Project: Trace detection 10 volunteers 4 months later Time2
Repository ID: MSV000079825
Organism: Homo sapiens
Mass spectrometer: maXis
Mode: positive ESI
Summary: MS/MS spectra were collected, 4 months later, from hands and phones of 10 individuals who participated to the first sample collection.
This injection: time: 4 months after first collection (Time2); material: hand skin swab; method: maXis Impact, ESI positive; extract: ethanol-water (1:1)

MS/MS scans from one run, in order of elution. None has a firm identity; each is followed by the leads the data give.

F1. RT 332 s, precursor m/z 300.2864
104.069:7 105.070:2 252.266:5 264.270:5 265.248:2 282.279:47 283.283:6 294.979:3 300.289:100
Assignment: Best ion formula, uncertain: C18H38NO2+.
Assigned peaks: 104.069 C4H10NO2+; 252.266 C17H34N+ (loss of CH4O2); 264.270 C18H34N+ (loss of 2 H2O); 282.279 C18H36NO+ (loss of H2O); 300.289 C18H38NO2+ (precursor)

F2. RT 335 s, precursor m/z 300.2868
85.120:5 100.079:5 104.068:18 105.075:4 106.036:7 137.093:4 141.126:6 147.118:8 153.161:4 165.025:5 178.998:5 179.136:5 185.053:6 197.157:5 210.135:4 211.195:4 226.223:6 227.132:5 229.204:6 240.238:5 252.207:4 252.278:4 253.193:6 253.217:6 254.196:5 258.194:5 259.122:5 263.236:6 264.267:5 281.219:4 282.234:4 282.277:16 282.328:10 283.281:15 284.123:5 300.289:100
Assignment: Best ion formula, uncertain: C18H38NO2+.

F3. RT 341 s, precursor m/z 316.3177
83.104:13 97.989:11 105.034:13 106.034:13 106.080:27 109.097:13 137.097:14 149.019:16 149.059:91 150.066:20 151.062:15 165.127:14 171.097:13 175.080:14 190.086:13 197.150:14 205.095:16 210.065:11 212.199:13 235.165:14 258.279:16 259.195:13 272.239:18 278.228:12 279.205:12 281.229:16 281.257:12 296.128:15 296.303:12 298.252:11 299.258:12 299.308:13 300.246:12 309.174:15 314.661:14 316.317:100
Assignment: Best ion formula, uncertain: C19H42NO2+. This scan alone may not settle the call. Some main peaks are unassigned, so the spectrum may be mixed.

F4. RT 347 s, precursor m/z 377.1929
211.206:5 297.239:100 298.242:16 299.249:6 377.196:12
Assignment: Ion C16H34NaO6S+, likely [M+Na]+ of C16H34O6S; structure open.
Structure candidates for C16H34O6S [M+Na]+, most likely first: 45% 2-(2-dodecoxyethoxy)ethyl hydrogen sulfate, CCCCCCCCCCCCOCCOCCOS(=O)(=O)O; 55% something else
Assigned peaks: 211.206 C14H27O+; 297.239 C16H34NaO3+ (loss of SO3); 377.196 C16H34NaO6S+ (precursor)

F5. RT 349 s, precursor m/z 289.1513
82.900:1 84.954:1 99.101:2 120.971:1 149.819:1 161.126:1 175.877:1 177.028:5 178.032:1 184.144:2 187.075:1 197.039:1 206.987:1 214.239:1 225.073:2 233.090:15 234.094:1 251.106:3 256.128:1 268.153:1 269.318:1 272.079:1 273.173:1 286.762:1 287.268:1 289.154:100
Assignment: [M+Na]+ of C12H27O4P; a weak lead is Triisobutyl phosphate, CC(C)COP(=O)(OCC(C)C)OCC(C)C or something close to it. Class: Organic phosphoric acids and derivatives.
Structure candidates for C12H27O4P [M+Na]+, most likely first: 43% Triisobutyl phosphate, CC(C)COP(=O)(OCC(C)C)OCC(C)C; 5% butan-2-yl bis(2-methylpropyl) phosphate, CCC(C)OP(=O)(OCC(C)C)OCC(C)C; 3% dibutyl 2-methylpropyl phosphate, CCCCOP(=O)(OCCCC)OCC(C)C; 49% something else
Assigned peaks: 177.028 C4H11NaO4P+; 233.090 C8H19NaO4P+ (loss of C4H8); 289.154 C12H27NaO4P+ (precursor)

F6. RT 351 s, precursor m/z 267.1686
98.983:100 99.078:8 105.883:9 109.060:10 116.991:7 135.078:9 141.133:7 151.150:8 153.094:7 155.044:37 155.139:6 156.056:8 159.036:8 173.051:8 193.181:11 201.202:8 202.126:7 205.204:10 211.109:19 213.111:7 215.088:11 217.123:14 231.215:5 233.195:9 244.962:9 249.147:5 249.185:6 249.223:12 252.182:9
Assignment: Tentatively Tributyl phosphate, CCCCOP(=O)(OCCCC)OCCCC (C12H27O4P, [M+H]+). This scan alone may not settle the call.
Structure candidates for C12H27O4P [M+H]+, most likely first: 51% Tributyl phosphate, CCCCOP(=O)(OCCCC)OCCCC; 5% Triisobutyl phosphate, CC(C)COP(=O)(OCC(C)C)OCC(C)C; 44% something else
Assigned peaks: 98.983 H4O4P+; 211.109 C8H20O4P+ (loss of C4H8)

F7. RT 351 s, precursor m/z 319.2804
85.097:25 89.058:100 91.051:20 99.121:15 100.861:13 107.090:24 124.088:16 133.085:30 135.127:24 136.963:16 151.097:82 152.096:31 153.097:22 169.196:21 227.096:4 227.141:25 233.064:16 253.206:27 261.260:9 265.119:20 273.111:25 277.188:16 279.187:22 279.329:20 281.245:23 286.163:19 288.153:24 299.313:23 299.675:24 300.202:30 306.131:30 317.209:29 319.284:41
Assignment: Best ion formula, uncertain: C18H39O4+. This scan alone may not settle the call. Some main peaks are unassigned, so the spectrum may be mixed.

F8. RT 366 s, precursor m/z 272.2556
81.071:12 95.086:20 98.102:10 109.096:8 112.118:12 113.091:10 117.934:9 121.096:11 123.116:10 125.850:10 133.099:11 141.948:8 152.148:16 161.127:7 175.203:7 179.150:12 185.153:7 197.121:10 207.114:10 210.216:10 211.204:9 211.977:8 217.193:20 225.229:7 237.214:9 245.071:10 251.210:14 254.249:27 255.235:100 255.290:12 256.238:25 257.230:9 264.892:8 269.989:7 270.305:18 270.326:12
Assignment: The ion is C16H34NO2+. This scan alone may not settle the call.

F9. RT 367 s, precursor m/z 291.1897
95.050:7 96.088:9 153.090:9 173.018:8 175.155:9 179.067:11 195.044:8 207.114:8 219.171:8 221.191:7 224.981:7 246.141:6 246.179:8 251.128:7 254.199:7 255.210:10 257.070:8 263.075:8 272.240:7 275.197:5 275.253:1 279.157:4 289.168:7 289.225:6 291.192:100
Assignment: Best ion formula, uncertain: C16H28NaO3+. This ion alone may not settle the call.

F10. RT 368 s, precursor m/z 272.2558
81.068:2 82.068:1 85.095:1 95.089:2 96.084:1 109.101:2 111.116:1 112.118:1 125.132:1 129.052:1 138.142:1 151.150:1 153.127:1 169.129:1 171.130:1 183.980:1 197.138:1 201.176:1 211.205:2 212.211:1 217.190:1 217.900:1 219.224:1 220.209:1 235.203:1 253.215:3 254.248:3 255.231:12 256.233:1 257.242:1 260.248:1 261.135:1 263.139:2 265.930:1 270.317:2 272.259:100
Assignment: [M+H]+ of C16H33NO2; a weak lead is Myristoyl Ethanolamide, CCCCCCCCCCCCCC(=O)NCCO or something close to it.
Structure candidates for C16H33NO2 [M+H]+, most likely first: 43% Myristoyl Ethanolamide, CCCCCCCCCCCCCC(=O)NCCO; 57% something else
Assigned peaks: 109.101 C8H13+; 111.116 C8H15+; 125.132 C9H17+; 211.205 C14H27O+ (loss of C2H7NO); 254.248 C16H32NO+ (loss of H2O); 255.231 C16H31O2+ (loss of NH3); 272.259 C16H34NO2+ (precursor)

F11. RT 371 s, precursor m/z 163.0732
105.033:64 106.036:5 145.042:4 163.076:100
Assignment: Best ion formula, uncertain: C10H11O2+. May be an in-source fragment.
Assigned peaks: 105.033 C7H5O+ (loss of C3H6O); 163.076 C10H11O2+ (precursor)

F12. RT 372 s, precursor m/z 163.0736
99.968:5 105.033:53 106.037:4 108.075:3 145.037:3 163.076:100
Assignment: The ion is C10H11O2+. This scan alone may not settle the call.
Structure candidates, most likely first: 34% Allyl benzoate, C=CCOC(=O)c1ccccc1 as [M+H]+; 10% Benzoylacetone, CC(=O)CC(=O)c1ccccc1 as [M+H]+; 5% 3-hydroxypropyl benzoate, O=C(OCCCO)c1ccccc1 as [M+H-H2O]+; 51% something else
Assigned peaks: 105.033 C7H5O+ (loss of C3H6O); 163.076 C10H11O2+ (precursor)

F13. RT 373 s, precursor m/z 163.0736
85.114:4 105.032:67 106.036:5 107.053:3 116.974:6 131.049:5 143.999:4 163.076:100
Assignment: The ion is C10H11O2+. This scan alone may not settle the call.
Structure candidates, most likely first: 34% Allyl benzoate, C=CCOC(=O)c1ccccc1 as [M+H]+; 10% Benzoylacetone, CC(=O)CC(=O)c1ccccc1 as [M+H]+; 5% 3-hydroxypropyl benzoate, O=C(OCCCO)c1ccccc1 as [M+H-H2O]+; 51% something else
Assigned peaks: 105.032 C7H5O+ (loss of C3H6O); 131.049 C9H7O+ (loss of CH4O); 163.076 C10H11O2+ (precursor)

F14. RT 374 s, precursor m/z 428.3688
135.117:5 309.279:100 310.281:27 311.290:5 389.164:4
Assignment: The ion is C25H50NO4+. This scan alone may not settle the call.
Structure candidates for C25H50NO4 [M]+, most likely first: 16% CCCCCCCCC=CCCCCCCCC(=O)OCC[N+](C)(CCO)CCO; 84% something else
Assigned peaks: 135.117 C10H15+; 309.279 C20H37O2+; 311.290 C20H39O2+

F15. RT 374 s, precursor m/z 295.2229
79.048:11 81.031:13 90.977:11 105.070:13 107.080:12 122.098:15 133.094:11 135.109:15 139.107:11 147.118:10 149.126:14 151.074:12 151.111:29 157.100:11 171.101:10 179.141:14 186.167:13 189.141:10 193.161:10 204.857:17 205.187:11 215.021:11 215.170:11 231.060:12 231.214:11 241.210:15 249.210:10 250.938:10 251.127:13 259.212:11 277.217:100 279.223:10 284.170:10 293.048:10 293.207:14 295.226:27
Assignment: Best ion formula, uncertain: C18H31O3+. This scan alone may not settle the call. Some main peaks are unassigned, so the spectrum may be mixed.

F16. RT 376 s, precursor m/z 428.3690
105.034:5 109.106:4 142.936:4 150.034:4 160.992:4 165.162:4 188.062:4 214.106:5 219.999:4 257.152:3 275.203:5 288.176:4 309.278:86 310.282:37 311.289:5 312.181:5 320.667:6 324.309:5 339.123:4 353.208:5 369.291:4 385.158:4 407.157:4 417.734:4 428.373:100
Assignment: The ion is C25H50NO4+. This scan alone may not settle the call.
Structure candidates for C25H50NO4 [M]+, most likely first: 16% CCCCCCCCC=CCCCCCCCC(=O)OCC[N+](C)(CCO)CCO; 84% something else
Assigned peaks: 105.034 C7H5O+; 165.162 C12H21+; 309.278 C20H37O2+; 428.373 C25H50NO4+ (precursor)
